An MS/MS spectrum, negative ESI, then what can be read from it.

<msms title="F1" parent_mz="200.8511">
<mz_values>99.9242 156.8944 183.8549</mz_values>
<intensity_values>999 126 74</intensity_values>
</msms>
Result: Reads as inorganic or metal-containing ion. This scan alone may not settle the call. (p = 0.78) The spectrum may be mixed. Eluted at 40.0 min. Energy setting: 21.5.

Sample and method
Organism: Solanum lycopersicum
Mass spectrometer: Thermo Q Exactive Plus Orbitrap
Preparation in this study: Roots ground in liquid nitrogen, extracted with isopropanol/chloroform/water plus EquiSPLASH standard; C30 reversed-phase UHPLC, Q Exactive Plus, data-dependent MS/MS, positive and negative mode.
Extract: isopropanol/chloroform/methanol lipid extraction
Strain: Moneymaker
Method: C30 reversed phase, negative mode
Treatment: hypoxia (48 h waterlogging)
Material: roots
Project: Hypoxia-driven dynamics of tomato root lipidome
